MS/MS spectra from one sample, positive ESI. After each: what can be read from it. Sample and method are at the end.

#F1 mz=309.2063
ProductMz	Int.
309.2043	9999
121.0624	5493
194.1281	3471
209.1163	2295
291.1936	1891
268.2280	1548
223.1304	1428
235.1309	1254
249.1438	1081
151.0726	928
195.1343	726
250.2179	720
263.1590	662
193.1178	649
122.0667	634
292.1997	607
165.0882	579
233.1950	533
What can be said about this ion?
Best ion formula, uncertain: C16H30NaO4+. Estimated probability 0.63. RT 285 s.
Peaks: m/z 309.2043 precursor | m/z 291.1936 C16H28NaO3+ | m/z 235.1309 C12H20NaO3+ | m/z 223.1304 C11H20NaO3+ | m/z 165.0882 C8H14NaO2+ | m/z 151.0726 C7H12NaO2+ | m/z 121.0624 C6H10NaO+

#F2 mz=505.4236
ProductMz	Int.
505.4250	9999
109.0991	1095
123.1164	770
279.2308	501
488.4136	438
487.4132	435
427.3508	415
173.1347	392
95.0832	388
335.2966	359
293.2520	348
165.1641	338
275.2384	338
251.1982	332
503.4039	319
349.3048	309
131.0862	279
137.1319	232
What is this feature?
Best ion formula, uncertain: C32H57O4+. A better scan would help confirm this. RT 259 s.

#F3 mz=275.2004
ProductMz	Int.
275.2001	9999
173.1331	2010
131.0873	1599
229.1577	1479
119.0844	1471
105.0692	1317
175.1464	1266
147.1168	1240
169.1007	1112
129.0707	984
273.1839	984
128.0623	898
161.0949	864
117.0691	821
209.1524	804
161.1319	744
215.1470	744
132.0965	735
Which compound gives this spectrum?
Best ion formula, uncertain: C18H27O2+. Estimated probability 0.82. RT 281 s.
Peaks: m/z 275.2001 precursor | m/z 229.1577 C16H21O+ | m/z 209.1524 C13H21O2+ | m/z 173.1331 C13H17+ | m/z 161.1319 C12H17+ | m/z 161.0949 C11H13O+ | m/z 147.1168 C11H15+ | m/z 129.0707 C10H9+ | m/z 128.0623 C10H8+• | m/z 119.0844 C9H11+ | m/z 117.0691 C9H9+ | m/z 105.0692 C8H9+

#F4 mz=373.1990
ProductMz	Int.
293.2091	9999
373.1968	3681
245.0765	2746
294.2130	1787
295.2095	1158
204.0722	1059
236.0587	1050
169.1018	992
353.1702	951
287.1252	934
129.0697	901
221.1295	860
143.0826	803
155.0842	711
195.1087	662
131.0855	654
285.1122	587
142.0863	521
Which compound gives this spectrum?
Best ion formula, uncertain: C20H30NaO5+. RT 261 s.

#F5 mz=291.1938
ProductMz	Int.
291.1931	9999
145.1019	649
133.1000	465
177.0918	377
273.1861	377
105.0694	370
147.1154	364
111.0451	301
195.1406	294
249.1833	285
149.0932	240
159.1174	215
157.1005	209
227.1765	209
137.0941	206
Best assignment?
Best ion formula, uncertain: C18H27O3+. A better scan would help confirm this. Estimated probability 0.75. RT 282 s.
Peaks: m/z 291.1931 precursor | m/z 273.1861 C18H25O2+ | m/z 249.1833 C16H25O2+ | m/z 177.0918 C11H13O2+ | m/z 159.1174 C12H15+ | m/z 157.1005 C12H13+ | m/z 145.1019 C11H13+ | m/z 111.0451 C6H7O2+ | m/z 105.0694 C8H9+

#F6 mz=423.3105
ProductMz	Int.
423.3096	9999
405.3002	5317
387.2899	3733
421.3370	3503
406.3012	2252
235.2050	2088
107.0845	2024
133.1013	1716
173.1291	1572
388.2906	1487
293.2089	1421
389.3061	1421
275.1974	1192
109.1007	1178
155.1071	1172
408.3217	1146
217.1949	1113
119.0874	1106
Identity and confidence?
The ion is C25H43O5+. RT 299 s.

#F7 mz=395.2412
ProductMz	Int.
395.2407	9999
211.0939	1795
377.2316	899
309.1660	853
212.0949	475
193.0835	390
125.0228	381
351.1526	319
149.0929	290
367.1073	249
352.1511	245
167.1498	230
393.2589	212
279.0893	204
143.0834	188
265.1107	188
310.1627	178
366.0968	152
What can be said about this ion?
Best ion formula, uncertain: C20H36NaO6+. Estimated probability 0.75. RT 263 s.
Peaks: m/z 395.2407 precursor | m/z 377.2316 C20H34NaO5+ | m/z 309.1660 C15H26NaO5+ | m/z 211.0939 C9H16NaO4+ | m/z 193.0835 C9H14NaO3+ | m/z 149.0929 C8H14NaO+ | m/z 125.0228 C6H5O3+
Ranked candidates for C20H36O6 [M+Na]+: Dolabriferol B, CCC(=O)C(C)C(O)C(C)C(=O)OC1C(C)C(CC)OC(O)(CC)C1C, p=0.10 | something else, p=0.90

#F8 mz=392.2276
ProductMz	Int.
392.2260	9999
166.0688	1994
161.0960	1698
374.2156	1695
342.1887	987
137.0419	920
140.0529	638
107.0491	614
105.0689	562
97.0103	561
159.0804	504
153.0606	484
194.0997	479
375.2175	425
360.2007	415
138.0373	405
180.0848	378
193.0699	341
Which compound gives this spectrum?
Best ion formula, uncertain: C22H34NO3S+. Estimated probability 0.70. RT 223 s.
Peaks: m/z 392.2260 precursor | m/z 374.2156 C22H32NO2S+ | m/z 360.2007 C21H30NO2S+ | m/z 342.1887 C21H28NOS+ | m/z 194.0997 C11H16NS+ | m/z 180.0848 C10H14NS+ | m/z 166.0688 C9H12NS+ | m/z 161.0960 C11H13O+ | m/z 159.0804 C11H11O+ | m/z 153.0606 C8H11NS+• | m/z 140.0529 C7H10NS+ | m/z 138.0373 C7H8NS+ | m/z 137.0419 C8H9S+ | m/z 107.0491 C7H7O+ | m/z 105.0689 C8H9+ | m/z 97.0103 C5H5S+

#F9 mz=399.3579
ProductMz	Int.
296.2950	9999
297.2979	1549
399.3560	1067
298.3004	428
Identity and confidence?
[M+H]+ of C23H46N2O3; probably pendecamaine, CCCCCCCCCCCCCCCC(=O)NCCC[N+](C)(C)CC(=O)[O-] or a near isomer. Estimated probability 0.80. RT 298 s.
Peaks: m/z 399.3560 precursor | m/z 296.2950 C19H38NO+
Ranked candidates for C23H46N2O3 [M+H]+: pendecamaine, CCCCCCCCCCCCCCCC(=O)NCCC[N+](C)(C)CC(=O)[O-], p=0.80 | something else, p=0.20

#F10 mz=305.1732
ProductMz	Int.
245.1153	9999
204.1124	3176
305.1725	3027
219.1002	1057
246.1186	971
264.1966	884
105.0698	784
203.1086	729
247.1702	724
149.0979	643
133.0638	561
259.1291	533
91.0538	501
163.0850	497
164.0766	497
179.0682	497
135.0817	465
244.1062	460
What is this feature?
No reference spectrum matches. No formula scored well. By mass alone: 105.0698 C8H9+, 91.0538 C7H7+. RT 234 s.

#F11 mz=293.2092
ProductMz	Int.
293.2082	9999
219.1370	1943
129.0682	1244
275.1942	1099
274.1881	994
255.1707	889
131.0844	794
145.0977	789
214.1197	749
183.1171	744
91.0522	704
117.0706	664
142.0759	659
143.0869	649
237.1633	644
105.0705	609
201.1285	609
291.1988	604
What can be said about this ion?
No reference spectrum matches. No formula scored well. RT 261 s.

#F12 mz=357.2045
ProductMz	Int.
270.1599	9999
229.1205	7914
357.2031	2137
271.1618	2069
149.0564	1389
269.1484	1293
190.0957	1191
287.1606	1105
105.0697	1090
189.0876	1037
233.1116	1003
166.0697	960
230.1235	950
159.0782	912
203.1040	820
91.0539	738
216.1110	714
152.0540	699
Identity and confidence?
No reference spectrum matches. No formula scored well. By mass alone: 105.0697 C8H9+, 91.0539 C7H7+. RT 301 s.

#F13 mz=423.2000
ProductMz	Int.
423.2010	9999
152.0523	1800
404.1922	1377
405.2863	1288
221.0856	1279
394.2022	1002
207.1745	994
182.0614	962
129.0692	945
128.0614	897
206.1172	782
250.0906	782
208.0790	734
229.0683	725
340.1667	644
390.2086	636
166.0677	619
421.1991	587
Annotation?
The ion is C20H32NaO8+. Another ion of the same compound would help confirm this. RT 223 s.

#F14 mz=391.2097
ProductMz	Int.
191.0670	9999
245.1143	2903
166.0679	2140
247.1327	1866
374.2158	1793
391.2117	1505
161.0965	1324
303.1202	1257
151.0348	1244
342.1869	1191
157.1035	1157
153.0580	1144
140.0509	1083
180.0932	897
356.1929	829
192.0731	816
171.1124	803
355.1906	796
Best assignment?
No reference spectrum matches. No formula scored well. RT 233 s.

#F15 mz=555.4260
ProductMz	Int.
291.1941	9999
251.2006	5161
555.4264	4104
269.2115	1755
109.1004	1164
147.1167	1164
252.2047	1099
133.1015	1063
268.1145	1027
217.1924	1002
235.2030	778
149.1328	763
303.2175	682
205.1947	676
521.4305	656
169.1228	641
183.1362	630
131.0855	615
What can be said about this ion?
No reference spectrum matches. No formula scored well. By mass alone: 169.1228 C10H17O2+, 149.1328 C11H17+, 147.1167 C11H15+, 133.1015 C10H13+, 131.0855 C10H11+, 109.1004 C8H13+. RT 286 s.

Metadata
Source: Cyanobacteria
Instrument: maXis
Study: Cyanobacteria Plate 32 33 34
